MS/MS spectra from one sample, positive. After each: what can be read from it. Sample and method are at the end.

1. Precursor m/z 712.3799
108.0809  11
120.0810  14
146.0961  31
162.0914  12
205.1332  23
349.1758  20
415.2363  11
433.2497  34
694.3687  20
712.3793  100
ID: Fragments with one fitting formula: 120.0810 C8H10N+, 108.0809 C7H10N+. Possible markers: 120.0810 (phenylalanine immonium). No formula scored well. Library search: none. Retention 2.0 min.

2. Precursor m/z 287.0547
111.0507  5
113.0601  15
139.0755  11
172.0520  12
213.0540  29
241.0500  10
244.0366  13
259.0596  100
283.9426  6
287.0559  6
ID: The ion is C15H11O6+. Retention 2.0 min.

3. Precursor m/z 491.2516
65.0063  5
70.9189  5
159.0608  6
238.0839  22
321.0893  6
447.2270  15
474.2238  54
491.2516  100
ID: The ion is C27H36N2NaO5+. This ion alone may not settle the call. Retention 2.1 min.

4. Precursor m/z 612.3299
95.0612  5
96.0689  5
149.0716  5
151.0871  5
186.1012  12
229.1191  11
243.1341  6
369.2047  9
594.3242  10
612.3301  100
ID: Fragments with one fitting formula: 151.0871 C8H11N2O+, 95.0612 C5H7N2+. No formula scored well. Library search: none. Retention 2.1 min.

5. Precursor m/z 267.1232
67.0552  16 C5H7+
81.0706  8 C6H9+
85.0292  75 C4H5O2+
95.0499  100 C6H7O+
109.0654  8 C7H9O+
111.0810  15 C7H11O+
113.0602  65 C6H9O2+
137.0599  20 C8H9O2+
155.0706  28 C8H11O3+
220.9061  8
ID: Likely formula C14H18O5 ([M+H]+, ion C14H19O5+). Retention 2.1 min.

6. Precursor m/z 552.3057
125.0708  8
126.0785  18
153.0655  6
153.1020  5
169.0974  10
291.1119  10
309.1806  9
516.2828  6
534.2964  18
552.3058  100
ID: Neutral losses: H2O to 534.2964. Fragments with one fitting formula: 169.0974 C8H13N2O2+. No formula scored well. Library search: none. Retention 2.2 min.

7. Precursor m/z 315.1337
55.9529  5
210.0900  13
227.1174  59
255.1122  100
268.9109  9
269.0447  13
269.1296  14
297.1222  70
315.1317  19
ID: Likely formula C17H18N2O4 ([M+H]+, ion C17H19N2O4+). Retention 2.4 min.

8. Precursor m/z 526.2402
68.0850  5
70.9604  6
78.0493  6
91.9690  9
310.1419  7 C17H21NNaO3+
482.2160  16 C25H33NNaO7+
508.2335  10 C27H35NNaO7+
526.2402  100 precursor
ID: Best ion formula, uncertain: C27H37NNaO8+. Retention 2.4 min.

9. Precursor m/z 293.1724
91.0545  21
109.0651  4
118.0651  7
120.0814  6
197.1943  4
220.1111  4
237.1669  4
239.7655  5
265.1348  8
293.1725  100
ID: Fragments with one fitting formula: 120.0814 C8H10N+, 118.0651 C8H8N+, 109.0651 C7H9O+, 91.0545 C7H7+. Possible markers: 120.0814 (phenylalanine immonium), 91.0545 (benzyl or tropylium). No formula scored well. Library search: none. Retention 2.4 min.

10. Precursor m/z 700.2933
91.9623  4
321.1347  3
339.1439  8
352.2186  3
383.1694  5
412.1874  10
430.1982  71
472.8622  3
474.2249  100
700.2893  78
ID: Formula candidates: C29H51NO16P+ 0.35; C34H47NNaO13+ 0.25. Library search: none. Retention 2.4 min.

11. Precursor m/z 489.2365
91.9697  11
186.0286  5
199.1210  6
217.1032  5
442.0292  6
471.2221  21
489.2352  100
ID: The ion is C27H34N2NaO5+. This ion alone may not settle the call. Retention 2.5 min.

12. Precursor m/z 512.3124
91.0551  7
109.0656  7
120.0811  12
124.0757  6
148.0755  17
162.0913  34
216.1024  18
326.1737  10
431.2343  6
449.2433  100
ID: Fragments with one fitting formula: 124.0757 C7H10NO+, 120.0811 C8H10N+, 109.0656 C7H9O+, 91.0551 C7H7+. Formula candidates: C29H42N3O5+ 0.13. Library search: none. Retention 2.6 min.

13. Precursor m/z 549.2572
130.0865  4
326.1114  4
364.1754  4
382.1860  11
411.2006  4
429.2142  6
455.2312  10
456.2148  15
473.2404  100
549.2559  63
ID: Formula candidates: C24H42N2O10P+ 0.20. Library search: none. Retention 2.6 min.

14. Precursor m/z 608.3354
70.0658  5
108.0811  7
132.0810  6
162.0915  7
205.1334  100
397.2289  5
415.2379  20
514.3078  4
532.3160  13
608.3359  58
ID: Fragments with one fitting formula: 132.0810 C9H10N+, 108.0811 C7H10N+, 70.0658 C4H8N+. No formula scored well. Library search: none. Retention 2.6 min.

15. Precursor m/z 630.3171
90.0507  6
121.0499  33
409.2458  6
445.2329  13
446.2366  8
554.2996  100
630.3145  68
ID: Fragments with one fitting formula: 121.0499 C4H9O4+. Formula candidates: C36H44N3O7+ 0.10. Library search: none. Retention 2.6 min.

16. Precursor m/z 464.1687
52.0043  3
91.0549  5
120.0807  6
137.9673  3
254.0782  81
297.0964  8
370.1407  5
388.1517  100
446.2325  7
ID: Fragments with one fitting formula: 120.0807 C8H10N+, 91.0549 C7H7+. Formula candidates: C19H31NO10P+ 0.37; C26H26NO7+ 0.11; C24H25F3NO5+ 0.09. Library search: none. Retention 2.6 min.

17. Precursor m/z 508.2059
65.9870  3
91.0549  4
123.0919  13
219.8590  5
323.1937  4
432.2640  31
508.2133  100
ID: Fragments with one fitting formula: 123.0919 C7H11N2+, 91.0549 C7H7+. No formula scored well. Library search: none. Retention 2.9 min.

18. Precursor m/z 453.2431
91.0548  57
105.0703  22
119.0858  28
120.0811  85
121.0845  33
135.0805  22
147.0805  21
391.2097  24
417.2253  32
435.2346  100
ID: Neutral losses: H2O to 435.2346. Fragments with one fitting formula: 135.0805 C9H11O+, 120.0811 C8H10N+, 119.0858 C9H11+, 105.0703 C8H9+, 91.0548 C7H7+. Possible markers: 120.0811 (phenylalanine immonium), 91.0548 (benzyl or tropylium). No formula scored well. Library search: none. Retention 2.9 min.

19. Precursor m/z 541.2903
91.0548  30 C7H7+
105.0705  7 C8H9+
120.0808  14 C8H10N+
172.0753  9 C11H10NO+
224.1069  7 C15H14NO+
290.1535  10 C20H20NO+
350.1739  10
416.2229  28 C27H30NO3+
434.2323  100 C27H32NO4+
541.2950  21 precursor
ID: Likely formula C30H37NO7 ([M+NH4]+, ion C30H41N2O7+). Retention 2.9 min.

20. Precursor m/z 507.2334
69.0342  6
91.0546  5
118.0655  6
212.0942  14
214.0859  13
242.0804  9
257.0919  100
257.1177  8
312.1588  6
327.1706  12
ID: Neutral losses: C6H12O6 to 327.1706. Fragments with one fitting formula: 118.0655 C8H8N+, 91.0546 C7H7+, 69.0342 C4H5O+. No formula scored well. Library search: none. Retention 3.0 min.

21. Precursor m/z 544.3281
70.0659  100 C4H8N+
91.0548  6 C7H7+
95.0608  4
112.0872  21 C5H10N3+
158.0960  3
198.1277  7 C14H16N+
450.2291  3
485.2797  14
527.3009  3
544.3277  56 precursor
ID: Best ion formula, uncertain: C32H42N5O3+. Retention 3.0 min.

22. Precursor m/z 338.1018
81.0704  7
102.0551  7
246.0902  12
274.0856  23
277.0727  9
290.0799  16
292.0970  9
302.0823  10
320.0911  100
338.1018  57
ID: The ion is C19H16NO5+. Retention 3.1 min.

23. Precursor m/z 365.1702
146.9816  16 C2H5NaO4P+
189.0930  5
265.0808  22 C8H19NaO6P+
283.3448  5
365.1698  100 precursor
ID: [M+Na]+ of C14H31O7P; best candidate, uncertain: bis(2-butoxyethyl) 2-hydroxyethyl phosphate, CCCCOCCOP(=O)(OCCO)OCCOCCCC. Retention 3.1 min.
Candidates for C14H31O7P [M+Na]+, with the chance of each: bis(2-butoxyethyl) 2-hydroxyethyl phosphate, CCCCOCCOP(=O)(OCCO)OCCOCCCC 0.56 | 1-butoxyethyl bis(1-ethoxyethyl) phosphate, CCCCOC(C)OP(=O)(OC(C)OCC)OC(C)OCC 0.04 | other 0.40

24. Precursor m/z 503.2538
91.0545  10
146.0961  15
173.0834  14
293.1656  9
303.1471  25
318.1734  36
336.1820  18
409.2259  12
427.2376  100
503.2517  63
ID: Formula candidates: C30H35N2O5+ 0.60. Assuming C30H35N2O5+: fragments: 427.2376 C28H31N2O2+, 336.1820 C18H26NO5+, 293.1656 C19H21N2O+, 146.0961 C10H12N+, 91.0545 C7H7+. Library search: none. Retention 3.1 min.

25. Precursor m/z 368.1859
91.0547  28 C7H7+
117.0700  17 C9H9+
120.0808  30 C8H10N+
125.0598  16 C7H9O2+
133.1012  33 C10H13+
143.0854  14 C11H11+
161.0960  100 C11H13O+
190.0863  19 C11H12NO2+
244.1332  25 C15H18NO2+
350.1736  31
ID: Likely formula C22H25NO4 ([M+H]+, ion C22H26NO4+). Retention 3.1 min.

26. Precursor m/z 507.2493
91.0548  36 C7H7+
120.0811  28 C8H10N+
134.0958  15 C9H12N+
148.0755  56 C9H10NO+
160.0756  30 C10H10NO+
162.0913  100 C10H12NO+
200.1066  15 C13H14NO+
413.2228  32 C27H29N2O2+
431.2349  61 C27H31N2O3+
507.2512  45 precursor
ID: Best ion formula, uncertain: C29H35N2O6+. Retention 3.3 min.
Candidates for C29H34N2O6 [M+H]+, with the chance of each: O=C(Nc1ccc2c(c1)C1CC(CC(=O)N3CCc4ccccc4C3)OC(CO)C1O2)C1CCOCC1 0.38 | C=CCC(C=CCC(=O)N1CCOC1(O)Cc1ccccc1)C(=O)N1CCOC1(O)Cc1ccccc1 0.04 | other 0.58

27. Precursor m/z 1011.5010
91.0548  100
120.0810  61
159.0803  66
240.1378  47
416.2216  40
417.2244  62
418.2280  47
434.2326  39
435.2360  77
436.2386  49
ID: Fragments with one fitting formula: 120.0810 C8H10N+, 91.0548 C7H7+. Possible markers: 120.0810 (phenylalanine immonium), 91.0548 (benzyl or tropylium). No formula scored well. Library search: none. Retention 3.4 min.

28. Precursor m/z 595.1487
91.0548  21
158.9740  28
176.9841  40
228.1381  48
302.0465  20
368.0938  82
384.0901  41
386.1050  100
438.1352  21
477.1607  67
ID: Fragments with one fitting formula: 91.0548 C7H7+. Possible markers: 91.0548 (benzyl or tropylium). No formula scored well. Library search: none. Retention 3.4 min.

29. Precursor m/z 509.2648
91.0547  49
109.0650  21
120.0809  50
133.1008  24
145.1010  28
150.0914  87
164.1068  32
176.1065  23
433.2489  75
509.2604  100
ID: Fragments with one fitting formula: 150.0914 C9H12NO+, 145.1010 C11H13+, 120.0809 C8H10N+, 109.0650 C7H9O+, 91.0547 C7H7+. Possible markers: 120.0809 (phenylalanine immonium), 91.0547 (benzyl or tropylium). No formula scored well. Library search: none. Retention 3.5 min.

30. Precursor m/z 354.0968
70.0659  20 C4H8N+
95.0861  15
116.0708  17
262.0858  18 C17H12NO2+
290.0809  21 C18H12NO3+
305.0678  14 C18H11NO4+•
318.0759  48 C19H12NO4+
336.0862  100 C19H14NO5+
336.2529  24
354.0959  12 precursor
ID: Likely formula C19H15NO6 ([M+H]+, ion C19H16NO6+). Retention 3.5 min.

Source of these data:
Organism or sample type: Solanum tuberosum
Mass spectrometer: Orbitrap
Run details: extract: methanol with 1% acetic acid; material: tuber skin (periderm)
